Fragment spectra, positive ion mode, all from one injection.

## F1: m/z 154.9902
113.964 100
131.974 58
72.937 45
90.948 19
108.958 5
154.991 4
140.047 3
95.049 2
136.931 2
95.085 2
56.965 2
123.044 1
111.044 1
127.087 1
Reads as inorganic or metal-containing ion. Estimated probability 0.80. Retention time: 10.7 min.

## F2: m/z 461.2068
105.034 100 C7H5O+
251.070 38
461.208 27 precursor
89.060 13 C4H9O2+
149.059 11 C9H9O2+
415.273 9
71.086 7 C5H11+
57.070 6 C4H9+
223.076 6
85.101 6 C6H13+
133.086 5 C6H13O3+
295.098 5
81.070 4 C6H9+
69.070 4
Tentatively dibutyl 2-dibutoxyphosphorylbutanedioate, CCCCOC(=O)CC(C(=O)OCCCC)P(=O)(OCCCC)OCCCC (C20H39O7P, [M+K]+). Another ion of the same compound would help confirm this. Estimated probability 0.53. Retention time: 5.9 min.

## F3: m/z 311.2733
311.273 100 precursor
173.133 37 C13H17+
95.086 16 C7H11+
121.101 15 C9H13+
215.180 12 C16H23+ loss of C7H12
187.147 11 C14H19+
109.101 9 C8H13+
69.070 8 C5H9+
159.117 8 C12H15+
81.070 7 C6H9+
145.101 7 C11H13+
175.148 6 C13H19+
161.132 6 C12H17+
201.163 6 C15H21+
Best ion formula, uncertain: C23H35+. Estimated probability 0.78. Retention time: 6.8 min.

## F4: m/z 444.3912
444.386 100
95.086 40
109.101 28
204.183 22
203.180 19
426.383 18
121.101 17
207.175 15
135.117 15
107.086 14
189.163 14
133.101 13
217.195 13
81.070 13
Tentatively Uvaol, CC1CCC2(CO)CCC3(C)C(=CCC4C5(C)CCC(O)C(C)(C)C5CCC43C)C2C1C (C30H50O2, [M+H]+). The selected precursor is its M+1 isotope peak. Estimated probability 0.59. Retention time: 7.1 min.

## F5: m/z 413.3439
413.344 100 precursor
95.086 43 C7H11+
109.101 38 C8H13+
81.070 30 C6H9+
69.070 27 C5H9+
121.101 25 C9H13+
395.332 25 C28H43O+ loss of H2O
93.070 20 C7H9+
135.117 20 C10H15+
191.106 20 C12H15O2+
97.065 19 C6H9O+
107.085 19 C8H11+
149.132 19 C11H17+
97.101 18 C7H13+
Best ion formula, uncertain: C28H45O2+. Estimated probability 0.76. Retention time: 6.6 min.

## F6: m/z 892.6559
89.060 100 C4H9O2+
133.086 59 C6H13O3+
71.086 42 C5H11+
57.070 31 C4H9+
85.101 24 C6H13+
177.112 20 C8H17O4+
87.044 16 C4H7O2+
73.065 12 C4H9O+
117.091 9 C6H13O2+
69.070 7 C5H9+
161.117 5 C8H17O3+
131.071 5 C6H11O3+
175.096 5 C8H15O4+
293.897 5
Tentatively CCCCCCCCCCCCCCOCCOCCOCCOCCOCCOCCOCCOCCOCCOCCOCCOCCOCCOCCOCCO or a related isomer (C44H90O16, [M+NH4]+). Estimated probability 0.51. Retention time: 5.9 min.
Possible structures for C44H90O16 [M+NH4]+ (probability): CCCCCCCCCCCCCCOCCOCCOCCOCCOCCOCCOCCOCCOCCOCCOCCOCCOCCOCCOCCO (33%); something else (67%)

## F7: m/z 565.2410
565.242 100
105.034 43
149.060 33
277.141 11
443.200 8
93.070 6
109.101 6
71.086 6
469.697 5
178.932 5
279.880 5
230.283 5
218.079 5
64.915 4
Formula candidates: C30H38NaO9+ 0.61. Top candidate: [M+Na]+ of C30H38O9. Assuming C30H38NaO9+: main product ions: 277.141 C14H22NaO4+, 149.060 C9H9O2+, 109.101 C8H13+, 105.034 C7H5O+, 93.070 C7H9+, 71.086 C5H11+. Retention time: 6.3 min.

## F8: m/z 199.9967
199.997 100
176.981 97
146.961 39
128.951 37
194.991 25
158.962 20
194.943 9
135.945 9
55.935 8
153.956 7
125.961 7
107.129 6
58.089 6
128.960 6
Reads as inorganic or metal-containing ion. Estimated probability 0.80. Retention time: 10.5 min.

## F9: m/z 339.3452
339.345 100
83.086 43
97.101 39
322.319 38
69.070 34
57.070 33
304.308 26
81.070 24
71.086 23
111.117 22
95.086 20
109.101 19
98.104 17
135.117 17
A weak lead: FA 22:1 amide, C22H43NO, [M+H]+. The selected precursor is its M+1 isotope peak. Estimated probability 0.91. Retention time: 7.3 min.

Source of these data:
Organism: Homo sapiens
MS platform: Q Exactive
Run details: method: C18 reverse phase, positive ESI, Q Exactive; time: day 33; extract: methanol-water (4:1); clinical group: Staphylococcus aureus device infection; material: saliva swab; treatment: bacteriophage therapy with antibiotics
Data set: Bacteriophage
Keywords: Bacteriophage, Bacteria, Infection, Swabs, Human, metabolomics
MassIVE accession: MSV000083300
